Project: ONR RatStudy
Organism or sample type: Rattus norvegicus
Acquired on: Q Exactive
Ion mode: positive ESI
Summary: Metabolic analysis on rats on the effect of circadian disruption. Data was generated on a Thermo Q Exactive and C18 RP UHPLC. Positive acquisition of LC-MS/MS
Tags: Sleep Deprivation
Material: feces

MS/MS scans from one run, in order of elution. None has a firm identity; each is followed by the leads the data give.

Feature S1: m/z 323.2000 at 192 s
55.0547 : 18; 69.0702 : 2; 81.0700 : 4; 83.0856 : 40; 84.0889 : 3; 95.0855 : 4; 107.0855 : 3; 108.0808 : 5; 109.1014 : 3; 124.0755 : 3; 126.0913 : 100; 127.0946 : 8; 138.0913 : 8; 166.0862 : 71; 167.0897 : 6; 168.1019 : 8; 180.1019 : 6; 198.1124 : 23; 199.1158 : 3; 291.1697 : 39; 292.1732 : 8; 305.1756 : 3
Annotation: Small ions: 83.0856 C6H11+, 55.0547 C4H7+. Formula: undetermined. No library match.

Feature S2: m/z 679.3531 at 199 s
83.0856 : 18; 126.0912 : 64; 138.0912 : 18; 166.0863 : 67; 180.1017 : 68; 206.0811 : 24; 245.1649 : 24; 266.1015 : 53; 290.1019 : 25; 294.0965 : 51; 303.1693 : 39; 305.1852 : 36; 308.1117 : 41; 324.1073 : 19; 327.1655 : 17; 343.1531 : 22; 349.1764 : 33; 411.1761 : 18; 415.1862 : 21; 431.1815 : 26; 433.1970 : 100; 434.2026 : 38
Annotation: Tentative composition C33H51N4O11+. This ion alone may not settle the call.
Peak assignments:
83.0856: C6H11+
126.0912: C7H12NO+
138.0912: C8H12NO+
166.0863: C9H12NO2+
180.1017: C10H14NO2+
206.0811: C11H12NO3+
245.1649: C15H21N2O+
266.1015: C13H16NO5+
290.1019: C15H16NO5+
294.0965: C14H16NO6+
303.1693: C17H23N2O3+
305.1852: C17H25N2O3+
308.1117: C15H18NO6+
324.1073: C15H18NO7+
349.1764: C18H25N2O5+
411.1761: C19H27N2O8+
415.1862: C22H27N2O6+
431.1815: C22H27N2O7+
433.1970: C22H29N2O7+

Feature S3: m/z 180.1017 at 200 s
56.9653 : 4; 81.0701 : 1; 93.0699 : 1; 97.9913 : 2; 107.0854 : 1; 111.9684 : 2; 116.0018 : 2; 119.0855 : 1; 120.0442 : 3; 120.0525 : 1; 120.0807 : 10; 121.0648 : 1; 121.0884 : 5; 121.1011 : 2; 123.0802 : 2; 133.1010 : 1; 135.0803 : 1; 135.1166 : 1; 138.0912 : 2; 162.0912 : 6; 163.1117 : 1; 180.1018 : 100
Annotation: C10H14NO2+; most likely C10H13NO2 as [M+H]+. No structure assigned.
Peak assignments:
81.0701: C6H9+ loss of C4H5NO2
93.0699: C7H9+ loss of C3H5NO2
107.0854: C8H11+ loss of C2H3NO2
119.0855: C9H11+ loss of CH3NO2
120.0442: C7H6NO+ loss of C3H8O
120.0807: C8H10N+ loss of C2H4O2
121.0648: C8H9O+ loss of C2H5NO
121.0884: C8H11N+•
121.1011: C9H13+ loss of CHNO2
123.0802: C8H11O+ loss of C2H3NO
135.0803: C9H11O+ loss of CH3NO
138.0912: C8H12NO+ loss of C2H2O
162.0912: C10H12NO+ loss of H2O
180.1018: precursor

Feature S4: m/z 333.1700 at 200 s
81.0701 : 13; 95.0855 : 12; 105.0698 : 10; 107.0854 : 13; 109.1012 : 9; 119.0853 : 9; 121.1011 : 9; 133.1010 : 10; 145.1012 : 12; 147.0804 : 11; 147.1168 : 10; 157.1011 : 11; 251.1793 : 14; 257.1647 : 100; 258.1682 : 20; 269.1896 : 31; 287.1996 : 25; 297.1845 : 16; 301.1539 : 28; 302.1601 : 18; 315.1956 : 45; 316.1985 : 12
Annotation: Reads as calcium adduct ion (CaC16H30O3Na+).

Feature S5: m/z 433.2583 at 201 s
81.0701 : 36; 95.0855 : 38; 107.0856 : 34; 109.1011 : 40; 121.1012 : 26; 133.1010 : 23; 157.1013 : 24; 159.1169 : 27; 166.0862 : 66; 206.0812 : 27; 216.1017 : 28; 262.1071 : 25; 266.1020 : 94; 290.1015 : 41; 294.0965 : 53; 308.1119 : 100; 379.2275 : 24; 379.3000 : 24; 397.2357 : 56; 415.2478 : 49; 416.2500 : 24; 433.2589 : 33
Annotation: The ion is C25H37O6+. A better scan would help confirm this.
Peak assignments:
81.0701: C6H9+
95.0855: C7H11+
107.0856: C8H11+
109.1011: C8H13+
121.1012: C9H13+
133.1010: C10H13+
157.1013: C12H13+
159.1169: C12H15+
379.2275: C25H31O3+ loss of 3 H2O
397.2357: C25H33O4+ loss of 2 H2O
415.2478: C25H35O5+ loss of H2O
433.2589: precursor

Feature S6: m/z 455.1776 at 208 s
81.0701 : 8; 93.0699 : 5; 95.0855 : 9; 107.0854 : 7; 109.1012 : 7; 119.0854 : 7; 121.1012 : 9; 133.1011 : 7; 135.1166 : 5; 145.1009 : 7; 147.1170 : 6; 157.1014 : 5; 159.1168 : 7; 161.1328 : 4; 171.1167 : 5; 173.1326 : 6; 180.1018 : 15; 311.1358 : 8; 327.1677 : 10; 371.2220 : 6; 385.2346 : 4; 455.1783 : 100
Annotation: Tentative composition C22H28N2NaO7+. This ion alone may not settle the call.
Peak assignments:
81.0701: C6H9+
93.0699: C7H9+
95.0855: C7H11+
107.0854: C8H11+
109.1012: C8H13+
119.0854: C9H11+
121.1012: C9H13+
133.1011: C10H13+
135.1166: C10H15+
145.1009: C11H13+
147.1170: C11H15+
157.1014: C12H13+
159.1168: C12H15+
161.1328: C12H17+
171.1167: C13H15+
173.1326: C13H17+
180.1018: C10H14NO2+
311.1358: C16H20N2NaO3+ loss of C6H8O4
327.1677: C17H24N2NaO3+ loss of C5H4O4
455.1783: precursor

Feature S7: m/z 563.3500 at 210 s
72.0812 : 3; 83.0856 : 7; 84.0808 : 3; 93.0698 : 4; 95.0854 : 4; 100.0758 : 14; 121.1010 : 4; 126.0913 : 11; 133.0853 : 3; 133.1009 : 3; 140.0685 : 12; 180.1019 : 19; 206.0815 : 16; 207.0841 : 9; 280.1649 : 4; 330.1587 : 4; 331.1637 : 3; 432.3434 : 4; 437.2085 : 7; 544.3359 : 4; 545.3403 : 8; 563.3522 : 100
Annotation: Neutral losses: H2O to 545.3403. Small ions: 133.1009 C10H13+, 121.1010 C9H13+, 95.0854 C7H11+, 93.0698 C7H9+, 84.0808 C5H10N+, 83.0856 C6H11+, 72.0812 C4H10N+. Formula: undetermined. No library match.

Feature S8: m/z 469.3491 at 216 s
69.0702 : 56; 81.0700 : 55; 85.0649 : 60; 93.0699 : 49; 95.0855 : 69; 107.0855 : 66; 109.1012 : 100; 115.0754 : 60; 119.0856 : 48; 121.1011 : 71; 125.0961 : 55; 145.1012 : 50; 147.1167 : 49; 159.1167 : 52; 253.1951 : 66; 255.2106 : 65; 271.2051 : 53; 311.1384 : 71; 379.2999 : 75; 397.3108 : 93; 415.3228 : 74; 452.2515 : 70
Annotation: C27H49O6+; most likely C27H48O6 as [M+H]+. No structure assigned.
Peak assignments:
69.0702: C5H9+
81.0700: C6H9+
85.0649: C5H9O+
93.0699: C7H9+
95.0855: C7H11+
107.0855: C8H11+
109.1012: C8H13+
115.0754: C6H11O2+
119.0856: C9H11+
121.1011: C9H13+
125.0961: C8H13O+
145.1012: C11H13+
147.1167: C11H15+
159.1167: C12H15+
253.1951: C19H25+
255.2106: C19H27+
379.2999: C27H39O+ loss of H10O5
397.3108: C27H41O2+ loss of H8O4
415.3228: C27H43O3+ loss of 3 H2O

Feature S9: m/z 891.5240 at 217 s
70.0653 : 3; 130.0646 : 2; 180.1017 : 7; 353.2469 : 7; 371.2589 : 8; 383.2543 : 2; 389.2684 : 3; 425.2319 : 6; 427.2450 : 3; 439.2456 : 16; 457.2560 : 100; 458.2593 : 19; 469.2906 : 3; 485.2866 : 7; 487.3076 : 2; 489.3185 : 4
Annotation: Tentative composition C50H76NaO12+.
Peak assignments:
371.2589: C24H35O3+

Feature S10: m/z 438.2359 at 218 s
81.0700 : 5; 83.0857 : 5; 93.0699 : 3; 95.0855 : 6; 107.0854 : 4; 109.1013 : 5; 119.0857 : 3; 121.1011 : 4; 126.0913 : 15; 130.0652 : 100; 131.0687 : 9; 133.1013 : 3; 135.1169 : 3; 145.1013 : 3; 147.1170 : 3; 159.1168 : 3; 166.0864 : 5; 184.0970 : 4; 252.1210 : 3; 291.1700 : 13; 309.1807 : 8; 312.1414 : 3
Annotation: C25H32N3O4+; most likely C25H31N3O4 as [M+H]+. No structure assigned.
Peak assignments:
81.0700: C6H9+
83.0857: C6H11+
95.0855: C7H11+
107.0854: C8H11+
109.1013: C8H13+
126.0913: C7H12NO+
130.0652: C9H8N+
166.0864: C9H12NO2+
184.0970: C9H14NO3+
291.1700: C16H23N2O3+ loss of C9H9NO
309.1807: C16H25N2O4+ loss of C9H7N

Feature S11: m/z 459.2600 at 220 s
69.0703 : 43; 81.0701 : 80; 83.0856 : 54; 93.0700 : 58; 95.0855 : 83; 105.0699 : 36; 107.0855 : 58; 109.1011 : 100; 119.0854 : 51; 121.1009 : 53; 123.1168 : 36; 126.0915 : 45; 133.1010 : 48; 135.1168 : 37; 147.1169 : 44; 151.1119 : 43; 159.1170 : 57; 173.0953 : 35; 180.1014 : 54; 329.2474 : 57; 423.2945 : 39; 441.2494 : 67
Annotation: Neutral losses: H2O to 441.2494. Small ions: 159.1170 C12H15+, 147.1169 C11H15+, 135.1168 C10H15+, 133.1010 C10H13+, 123.1168 C9H15+, 121.1009 C9H13+, 119.0854 C9H11+, 109.1011 C8H13+, 107.0855 C8H11+, 105.0699 C8H9+, 95.0855 C7H11+, 93.0700 C7H9+, 83.0856 C6H11+, 81.0701 C6H9+, 69.0703 C5H9+. Candidate ion formulas, none certain: C24H35N4O5+ 0.37. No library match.

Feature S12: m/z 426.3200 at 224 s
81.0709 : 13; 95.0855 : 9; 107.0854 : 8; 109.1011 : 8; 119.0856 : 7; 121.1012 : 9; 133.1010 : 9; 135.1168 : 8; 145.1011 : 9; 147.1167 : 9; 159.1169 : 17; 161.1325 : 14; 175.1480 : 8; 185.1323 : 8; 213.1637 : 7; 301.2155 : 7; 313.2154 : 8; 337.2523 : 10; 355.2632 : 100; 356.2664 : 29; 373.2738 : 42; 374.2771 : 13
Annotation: Likely Muricholic acid, CC(CCC(=O)O)C1CCC2C3C(O)C(O)C4CC(O)CCC4(C)C3CCC12C (C24H40O5, [M+NH4]+).
Peak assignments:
81.0709: C6H9+
95.0855: C7H11+
107.0854: C8H11+
109.1011: C8H13+
119.0856: C9H11+
121.1012: C9H13+
133.1010: C10H13+
135.1168: C10H15+
145.1011: C11H13+
147.1167: C11H15+
159.1169: C12H15+
161.1325: C12H17+
175.1480: C13H19+
185.1323: C14H17+
213.1637: C16H21+
313.2154: C21H29O2+ loss of C3H15NO3
337.2523: C24H33O+ loss of H11NO4
355.2632: C24H35O2+ loss of H9NO3
373.2738: C24H37O3+ loss of 2 H2O + NH3
Structure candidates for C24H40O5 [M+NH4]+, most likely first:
0.72 Muricholic acid, CC(CCC(=O)O)C1CCC2C3C(O)C(O)C4CC(O)CCC4(C)C3CCC12C
0.05 CC(CCC(=O)O)C1CCC2C3C(O)CC4CC(O)CCC4(C)C3C(O)CC12C
0.23 something else

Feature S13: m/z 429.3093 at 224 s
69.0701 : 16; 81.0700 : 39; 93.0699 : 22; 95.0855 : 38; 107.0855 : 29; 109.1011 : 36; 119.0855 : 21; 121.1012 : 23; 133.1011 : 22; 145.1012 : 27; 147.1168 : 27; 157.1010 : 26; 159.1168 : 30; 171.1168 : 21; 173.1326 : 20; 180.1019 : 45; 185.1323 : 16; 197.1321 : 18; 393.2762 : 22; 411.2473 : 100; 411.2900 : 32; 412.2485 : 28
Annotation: Small ions: 173.1326 C13H17+, 171.1168 C13H15+, 159.1168 C12H15+, 157.1010 C12H13+, 147.1168 C11H15+, 145.1012 C11H13+, 133.1011 C10H13+, 121.1012 C9H13+, 119.0855 C9H11+, 109.1011 C8H13+, 107.0855 C8H11+, 95.0855 C7H11+, 93.0699 C7H9+, 81.0700 C6H9+, 69.0701 C5H9+. Formula: undetermined. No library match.

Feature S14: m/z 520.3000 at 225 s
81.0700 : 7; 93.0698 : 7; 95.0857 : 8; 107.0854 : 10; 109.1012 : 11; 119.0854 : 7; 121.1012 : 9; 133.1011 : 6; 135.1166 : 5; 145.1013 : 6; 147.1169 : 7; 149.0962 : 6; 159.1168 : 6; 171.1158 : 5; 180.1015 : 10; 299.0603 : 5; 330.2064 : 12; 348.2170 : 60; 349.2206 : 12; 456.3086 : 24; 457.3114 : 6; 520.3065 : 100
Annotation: Small ions: 159.1168 C12H15+, 147.1169 C11H15+, 145.1013 C11H13+, 135.1166 C10H15+, 133.1011 C10H13+, 121.1012 C9H13+, 119.0854 C9H11+, 109.1012 C8H13+, 107.0854 C8H11+, 95.0857 C7H11+, 93.0698 C7H9+, 81.0700 C6H9+. Formula: undetermined. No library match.

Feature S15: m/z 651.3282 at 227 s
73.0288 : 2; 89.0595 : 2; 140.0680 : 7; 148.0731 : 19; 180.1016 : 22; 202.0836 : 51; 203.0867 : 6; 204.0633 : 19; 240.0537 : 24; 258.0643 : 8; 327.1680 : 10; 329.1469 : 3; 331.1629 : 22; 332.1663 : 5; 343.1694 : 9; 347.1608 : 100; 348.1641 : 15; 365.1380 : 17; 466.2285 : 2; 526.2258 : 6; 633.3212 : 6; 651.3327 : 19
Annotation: Candidate ion formulas, none certain: C36H47N2O9+ 0.50. The first would be C36H46N2O9 as [M+H]+. Assuming C36H47N2O9+: main product ions: 633.3212 C36H45N2O8+, 365.1380 C22H21O5+, 347.1608 C18H23N2O5+, 180.1016 C10H14NO2+. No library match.

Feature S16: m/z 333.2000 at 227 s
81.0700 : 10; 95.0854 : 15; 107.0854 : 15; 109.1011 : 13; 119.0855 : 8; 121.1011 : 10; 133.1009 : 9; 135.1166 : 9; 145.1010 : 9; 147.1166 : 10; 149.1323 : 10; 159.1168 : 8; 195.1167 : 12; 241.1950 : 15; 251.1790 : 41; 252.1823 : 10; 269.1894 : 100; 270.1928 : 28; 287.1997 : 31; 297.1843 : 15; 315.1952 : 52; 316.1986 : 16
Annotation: Small ions: 159.1168 C12H15+, 149.1323 C11H17+, 147.1166 C11H15+, 145.1010 C11H13+, 135.1166 C10H15+, 133.1009 C10H13+, 121.1011 C9H13+, 119.0855 C9H11+, 109.1011 C8H13+, 107.0854 C8H11+, 95.0854 C7H11+, 81.0700 C6H9+. Formula: undetermined. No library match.

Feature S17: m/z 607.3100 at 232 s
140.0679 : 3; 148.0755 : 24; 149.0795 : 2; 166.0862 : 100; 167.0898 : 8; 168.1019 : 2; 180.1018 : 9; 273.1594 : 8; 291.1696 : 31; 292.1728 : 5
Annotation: Tentative composition C33H43N4O7+. Class: Tetrapyrroles and derivatives.
Peak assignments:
148.0755: C9H10NO+
166.0862: C9H12NO2+
180.1018: C10H14NO2+
273.1594: C16H21N2O2+
291.1696: C16H23N2O3+

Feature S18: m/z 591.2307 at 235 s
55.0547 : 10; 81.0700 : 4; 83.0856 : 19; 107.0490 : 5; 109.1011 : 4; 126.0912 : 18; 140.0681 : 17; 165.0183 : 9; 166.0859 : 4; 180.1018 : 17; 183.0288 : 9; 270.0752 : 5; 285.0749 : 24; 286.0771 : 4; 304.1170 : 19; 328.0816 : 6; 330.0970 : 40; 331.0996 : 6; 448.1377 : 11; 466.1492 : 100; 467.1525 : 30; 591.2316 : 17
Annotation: Small ions: 83.0856 C6H11+, 55.0547 C4H7+. Formula: undetermined. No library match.

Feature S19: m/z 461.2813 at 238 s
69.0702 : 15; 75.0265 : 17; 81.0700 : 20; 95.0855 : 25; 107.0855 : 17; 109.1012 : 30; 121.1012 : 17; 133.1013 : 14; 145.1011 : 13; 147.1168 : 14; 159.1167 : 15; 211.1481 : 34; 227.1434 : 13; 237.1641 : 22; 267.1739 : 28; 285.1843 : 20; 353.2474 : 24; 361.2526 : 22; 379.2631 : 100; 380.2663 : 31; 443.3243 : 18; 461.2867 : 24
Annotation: Small ions: 159.1167 C12H15+, 147.1168 C11H15+, 145.1011 C11H13+, 133.1013 C10H13+, 121.1012 C9H13+, 109.1012 C8H13+, 107.0855 C8H11+, 95.0855 C7H11+, 81.0700 C6H9+, 69.0702 C5H9+. Formula: undetermined. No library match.

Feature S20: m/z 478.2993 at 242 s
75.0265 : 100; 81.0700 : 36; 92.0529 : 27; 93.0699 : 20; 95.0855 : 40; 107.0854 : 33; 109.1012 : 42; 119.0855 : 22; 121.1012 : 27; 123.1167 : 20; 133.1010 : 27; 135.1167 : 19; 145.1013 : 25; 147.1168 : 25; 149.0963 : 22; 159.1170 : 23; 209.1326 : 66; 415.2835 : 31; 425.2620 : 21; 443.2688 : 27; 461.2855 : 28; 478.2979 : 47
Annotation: C27H44NO4S+; most likely C27H43NO4S as [M+H]+. No structure assigned.
Peak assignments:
75.0265: C3H7S+
81.0700: C6H9+
92.0529: C3H10NS+
93.0699: C7H9+
95.0855: C7H11+
107.0854: C8H11+
109.1012: C8H13+
119.0855: C9H11+
121.1012: C9H13+
123.1167: C9H15+
133.1010: C10H13+
135.1167: C10H15+
145.1013: C11H13+
147.1168: C11H15+
149.0963: C10H13O+
159.1170: C12H15+
209.1326: C16H17+
415.2835: C26H39O4+ loss of CH5NS
425.2620: C23H39NO4S+•
478.2979: precursor
Structure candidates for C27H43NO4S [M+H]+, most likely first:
0.15 CSCCNC(=O)CCC(C)C1CCC2C3C(=O)CC4CC(O)CCC4(C)C3CC(=O)C12C (in silico)
0.03 CSCCNC(=O)CCC(C)C1CCC2C3C(=O)C(=O)C4CC(O)CCC4(C)C3CCC12C (in silico)
0.82 something else

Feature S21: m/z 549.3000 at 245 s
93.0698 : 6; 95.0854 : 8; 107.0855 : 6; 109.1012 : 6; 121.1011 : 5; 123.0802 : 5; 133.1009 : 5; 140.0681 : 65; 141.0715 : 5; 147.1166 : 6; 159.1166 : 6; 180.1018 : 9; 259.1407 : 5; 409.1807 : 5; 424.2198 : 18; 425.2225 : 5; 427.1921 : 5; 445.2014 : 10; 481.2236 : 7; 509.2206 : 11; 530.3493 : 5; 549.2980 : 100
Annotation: Small ions: 159.1166 C12H15+, 147.1166 C11H15+, 133.1009 C10H13+, 121.1011 C9H13+, 109.1012 C8H13+, 107.0855 C8H11+, 95.0854 C7H11+, 93.0698 C7H9+. Formula: undetermined. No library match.

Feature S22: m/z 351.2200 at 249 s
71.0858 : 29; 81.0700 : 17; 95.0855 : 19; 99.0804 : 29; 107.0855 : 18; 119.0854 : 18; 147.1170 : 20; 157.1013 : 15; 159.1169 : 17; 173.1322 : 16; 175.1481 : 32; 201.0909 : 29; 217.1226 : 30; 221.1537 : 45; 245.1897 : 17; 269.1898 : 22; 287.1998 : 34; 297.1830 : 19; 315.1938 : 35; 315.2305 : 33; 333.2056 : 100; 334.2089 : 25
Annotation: Small ions: 173.1322 C13H17+, 159.1169 C12H15+, 157.1013 C12H13+, 147.1170 C11H15+, 119.0854 C9H11+, 107.0855 C8H11+, 95.0855 C7H11+, 81.0700 C6H9+, 71.0858 C5H11+. Formula: undetermined. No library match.
